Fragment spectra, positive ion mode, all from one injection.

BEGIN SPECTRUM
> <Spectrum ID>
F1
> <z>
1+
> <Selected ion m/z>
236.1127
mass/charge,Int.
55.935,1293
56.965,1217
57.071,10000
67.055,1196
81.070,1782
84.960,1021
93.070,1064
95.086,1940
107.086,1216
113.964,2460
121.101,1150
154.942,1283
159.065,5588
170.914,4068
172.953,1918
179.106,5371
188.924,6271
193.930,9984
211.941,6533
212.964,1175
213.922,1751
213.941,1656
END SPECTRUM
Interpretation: Tentative composition C9H18NO6+. tR 1.5 min.

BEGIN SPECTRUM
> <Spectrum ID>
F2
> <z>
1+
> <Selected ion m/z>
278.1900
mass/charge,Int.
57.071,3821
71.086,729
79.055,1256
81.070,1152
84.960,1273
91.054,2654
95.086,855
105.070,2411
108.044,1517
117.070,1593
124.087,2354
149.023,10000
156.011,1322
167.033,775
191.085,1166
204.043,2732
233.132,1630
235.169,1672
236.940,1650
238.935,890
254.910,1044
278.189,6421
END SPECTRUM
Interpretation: Composition C20H24N+; not identified further. tR 1.5 min.

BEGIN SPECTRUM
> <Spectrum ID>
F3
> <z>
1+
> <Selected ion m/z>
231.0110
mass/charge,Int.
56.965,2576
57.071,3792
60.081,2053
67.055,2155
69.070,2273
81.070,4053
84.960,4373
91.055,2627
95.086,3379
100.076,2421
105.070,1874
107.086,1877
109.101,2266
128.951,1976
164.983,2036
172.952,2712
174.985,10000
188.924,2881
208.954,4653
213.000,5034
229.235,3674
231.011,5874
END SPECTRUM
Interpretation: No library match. No formula scored well. Mass differences fit H2O to 213.000. tR 1.5 min.

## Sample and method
Instrument: Q Exactive Plus
Run type: pooled QC
Method: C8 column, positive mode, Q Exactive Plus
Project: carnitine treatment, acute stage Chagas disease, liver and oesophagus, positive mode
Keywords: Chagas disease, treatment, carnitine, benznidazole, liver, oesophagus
